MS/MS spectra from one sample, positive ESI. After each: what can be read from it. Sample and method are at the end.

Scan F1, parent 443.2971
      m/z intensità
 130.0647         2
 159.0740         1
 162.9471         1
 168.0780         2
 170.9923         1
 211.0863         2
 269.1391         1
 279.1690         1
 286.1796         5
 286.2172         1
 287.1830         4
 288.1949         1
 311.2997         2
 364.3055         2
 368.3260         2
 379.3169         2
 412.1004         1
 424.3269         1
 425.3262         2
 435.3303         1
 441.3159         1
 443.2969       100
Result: By mass alone: 130.0647 C9H8N+. Possible markers: 130.0647 (indole methylene). Formula: undetermined. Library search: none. Elutes at 474 s.

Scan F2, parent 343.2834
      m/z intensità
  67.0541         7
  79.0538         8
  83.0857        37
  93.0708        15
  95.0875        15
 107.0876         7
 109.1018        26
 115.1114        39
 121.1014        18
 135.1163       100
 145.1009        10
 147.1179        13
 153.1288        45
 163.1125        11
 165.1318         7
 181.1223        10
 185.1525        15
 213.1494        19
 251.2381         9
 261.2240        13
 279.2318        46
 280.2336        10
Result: Best ion formula, uncertain: C20H39O4+. Elutes at 494 s.
Peak formulas, by exact mass: 67.0541 = C5H7+; 79.0538 = C6H7+; 83.0857 = C6H11+; 115.1114 = C7H15O+; 121.1014 = C9H13+; 135.1163 = C10H15+; 145.1009 = C11H13+; 181.1223 = C11H17O2+; 185.1525 = C11H21O2+; 279.2318 = C18H31O2+ loss of C2H8O2

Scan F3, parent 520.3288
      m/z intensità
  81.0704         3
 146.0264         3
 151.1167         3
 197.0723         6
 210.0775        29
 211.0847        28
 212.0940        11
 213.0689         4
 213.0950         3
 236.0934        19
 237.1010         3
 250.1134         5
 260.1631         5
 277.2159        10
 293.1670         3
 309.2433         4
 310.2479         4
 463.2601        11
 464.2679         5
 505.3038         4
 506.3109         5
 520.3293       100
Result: Neutral losses: C4H8 to 464.2679. By mass alone: 81.0704 C6H9+. Formula: undetermined. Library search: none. Elutes at 520 s.

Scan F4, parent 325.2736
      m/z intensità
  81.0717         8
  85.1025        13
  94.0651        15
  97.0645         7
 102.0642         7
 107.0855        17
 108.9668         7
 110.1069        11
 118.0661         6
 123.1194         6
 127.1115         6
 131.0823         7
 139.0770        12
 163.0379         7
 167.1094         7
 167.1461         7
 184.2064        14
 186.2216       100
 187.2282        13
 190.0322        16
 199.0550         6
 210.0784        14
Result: Best ion formula, uncertain: C20H37O3+. A better scan would help confirm this. Some main peaks are unassigned, so the spectrum may be mixed. Elutes at 528 s.

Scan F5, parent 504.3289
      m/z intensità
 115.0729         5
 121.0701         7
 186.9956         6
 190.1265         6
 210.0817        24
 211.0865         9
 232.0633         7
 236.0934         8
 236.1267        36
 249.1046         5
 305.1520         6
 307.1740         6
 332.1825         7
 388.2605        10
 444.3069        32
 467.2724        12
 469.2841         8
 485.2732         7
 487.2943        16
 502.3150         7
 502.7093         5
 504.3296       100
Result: Best ion formula, uncertain: C27H47NNaO6+. A better scan would help confirm this. Elutes at 529 s.

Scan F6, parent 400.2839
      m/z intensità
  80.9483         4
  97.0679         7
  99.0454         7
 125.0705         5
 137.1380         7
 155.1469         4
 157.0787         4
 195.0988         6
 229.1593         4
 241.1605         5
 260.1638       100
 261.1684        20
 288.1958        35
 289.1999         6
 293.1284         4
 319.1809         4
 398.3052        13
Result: Tentative formulas, best first: C25H38NO3+ (score 0.15, explains 30%). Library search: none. Elutes at 541 s.

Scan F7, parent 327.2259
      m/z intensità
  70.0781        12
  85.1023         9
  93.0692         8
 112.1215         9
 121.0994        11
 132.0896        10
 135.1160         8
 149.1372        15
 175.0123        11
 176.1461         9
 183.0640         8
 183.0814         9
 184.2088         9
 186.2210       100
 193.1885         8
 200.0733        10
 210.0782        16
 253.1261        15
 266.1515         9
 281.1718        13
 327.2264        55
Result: By mass alone: 135.1160 C10H15+, 93.0692 C7H9+. Tentative formulas, best first: C17H31N2O4+ (score 0.14, explains 44%). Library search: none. Elutes at 544 s.

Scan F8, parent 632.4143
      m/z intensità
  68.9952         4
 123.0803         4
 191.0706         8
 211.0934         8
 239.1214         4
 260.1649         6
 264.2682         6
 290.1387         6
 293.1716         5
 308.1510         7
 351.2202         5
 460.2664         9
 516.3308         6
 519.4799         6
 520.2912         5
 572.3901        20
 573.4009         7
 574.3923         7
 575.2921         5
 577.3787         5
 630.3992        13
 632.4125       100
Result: Best ion formula, uncertain: C36H58NO8+. Elutes at 573 s.

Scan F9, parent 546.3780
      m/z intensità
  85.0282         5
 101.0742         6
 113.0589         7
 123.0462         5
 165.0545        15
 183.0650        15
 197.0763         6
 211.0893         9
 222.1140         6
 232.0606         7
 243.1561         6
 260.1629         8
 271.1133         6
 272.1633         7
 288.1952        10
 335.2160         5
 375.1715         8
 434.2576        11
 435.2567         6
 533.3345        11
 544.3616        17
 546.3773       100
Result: By mass alone: 85.0282 C4H5O2+. Formula: undetermined. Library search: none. Elutes at 574 s.

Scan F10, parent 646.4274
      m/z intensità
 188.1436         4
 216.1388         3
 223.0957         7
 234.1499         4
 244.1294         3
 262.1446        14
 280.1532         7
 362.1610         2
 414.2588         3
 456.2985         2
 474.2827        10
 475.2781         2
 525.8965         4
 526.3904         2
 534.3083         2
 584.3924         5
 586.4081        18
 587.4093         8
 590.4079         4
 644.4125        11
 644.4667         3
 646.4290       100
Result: Best ion formula, uncertain: C35H61NNaO8+. Elutes at 583 s.

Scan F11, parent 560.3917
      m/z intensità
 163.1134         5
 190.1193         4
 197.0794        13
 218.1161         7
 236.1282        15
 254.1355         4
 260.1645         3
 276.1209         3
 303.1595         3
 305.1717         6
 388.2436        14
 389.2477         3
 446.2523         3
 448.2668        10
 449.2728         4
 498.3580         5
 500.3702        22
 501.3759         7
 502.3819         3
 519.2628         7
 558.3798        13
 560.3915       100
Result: Likely formula C31H55NO6 ([M+Na]+, ion C31H55NNaO6+). Elutes at 585 s.
Peak formulas, by exact mass: 190.1193 = C10H17NNaO+; 197.0794 = C10H13O4+; 218.1161 = C13H16NO2+; 236.1282 = C13H18NO3+; 254.1355 = C11H21NNaO4+; 260.1645 = C16H22NO2+; 303.1595 = C18H23O4+; 305.1717 = C16H26NaO4+; 388.2436 = C21H35NNaO4+; 448.2668 = C23H39NNaO6+; 500.3702 = C29H51NNaO4+ loss of C2H4O2; 560.3915 = C31H55NNaO6+ precursor

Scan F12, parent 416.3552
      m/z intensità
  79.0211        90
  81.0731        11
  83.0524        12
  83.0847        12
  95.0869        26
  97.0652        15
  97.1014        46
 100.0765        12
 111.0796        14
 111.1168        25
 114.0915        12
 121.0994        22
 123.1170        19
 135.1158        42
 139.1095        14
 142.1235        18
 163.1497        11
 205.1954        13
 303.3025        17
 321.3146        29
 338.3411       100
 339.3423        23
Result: By mass alone: 135.1158 C10H15+, 123.1170 C9H15+, 114.0915 C6H12NO+, 111.1168 C8H15+, 97.1014 C7H13+, 97.0652 C6H9O+, 83.0847 C6H11+. Formula: undetermined. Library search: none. Elutes at 600 s.

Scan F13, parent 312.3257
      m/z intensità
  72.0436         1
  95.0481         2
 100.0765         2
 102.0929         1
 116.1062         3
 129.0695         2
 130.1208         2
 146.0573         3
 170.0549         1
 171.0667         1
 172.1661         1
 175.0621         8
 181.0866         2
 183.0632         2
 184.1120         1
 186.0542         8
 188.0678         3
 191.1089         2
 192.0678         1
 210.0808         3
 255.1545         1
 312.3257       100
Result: By mass alone: 72.0436 C3H6NO+. Formula: undetermined. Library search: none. Elutes at 604 s.

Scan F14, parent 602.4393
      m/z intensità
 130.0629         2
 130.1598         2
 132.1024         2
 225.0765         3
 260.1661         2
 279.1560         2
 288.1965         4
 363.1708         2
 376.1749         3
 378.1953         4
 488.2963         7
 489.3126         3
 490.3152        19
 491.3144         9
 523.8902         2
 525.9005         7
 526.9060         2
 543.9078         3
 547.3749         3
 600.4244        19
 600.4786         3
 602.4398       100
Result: Best ion formula, uncertain: C34H61NNaO6+. A better scan would help confirm this. Elutes at 618 s.

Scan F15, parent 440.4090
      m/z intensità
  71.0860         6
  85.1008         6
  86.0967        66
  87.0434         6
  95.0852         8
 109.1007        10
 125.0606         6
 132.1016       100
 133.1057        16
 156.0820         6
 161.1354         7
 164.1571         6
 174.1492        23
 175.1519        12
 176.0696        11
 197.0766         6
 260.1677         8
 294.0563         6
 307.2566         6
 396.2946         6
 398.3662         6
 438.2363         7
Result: Likely formula C27H53NO3 ([M+H]+, ion C27H54NO3+). Class: Carboxylic acids and derivatives. A better scan would help confirm this. Elutes at 629 s.
Peak formulas, by exact mass: 71.0860 = C5H11+; 85.1008 = C6H13+; 86.0967 = C5H12N+; 87.0434 = C4H7O2+; 95.0852 = C7H11+; 109.1007 = C8H13+; 132.1016 = C6H14NO2+

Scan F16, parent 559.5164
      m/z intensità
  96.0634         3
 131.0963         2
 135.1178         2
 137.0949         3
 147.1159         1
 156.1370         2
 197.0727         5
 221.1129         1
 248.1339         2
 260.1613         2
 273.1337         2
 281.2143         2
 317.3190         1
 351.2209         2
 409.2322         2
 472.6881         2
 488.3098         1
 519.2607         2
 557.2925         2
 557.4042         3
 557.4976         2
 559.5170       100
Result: Ion formula C34H68N2NaO2+; adduct and structure open. Another ion of the same compound would help confirm this. Elutes at 652 s.

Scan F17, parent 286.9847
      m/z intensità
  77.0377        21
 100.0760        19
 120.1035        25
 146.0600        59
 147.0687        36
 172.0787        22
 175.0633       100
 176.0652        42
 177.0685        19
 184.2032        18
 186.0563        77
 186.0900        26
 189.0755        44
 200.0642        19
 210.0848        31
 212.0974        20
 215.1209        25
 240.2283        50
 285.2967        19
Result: By mass alone: 77.0377 C6H5+. Formula: undetermined. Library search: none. Elutes at 738 s.

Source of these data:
Sample origin: Pseudomonas aeruginosa
MS platform: impact
Setting: static 24-well plate, 37 C
Medium: SDSU artificial sputum medium
Time: 72 h
Strain: PAO1
Porcine gastric mucin % w/v: 2
Study: Artificial Sputum Medium Formulation Impacts Psuedomonas aeruginosa Chemotype
Keywords: artificial sputum medium, ASM, Biofilm
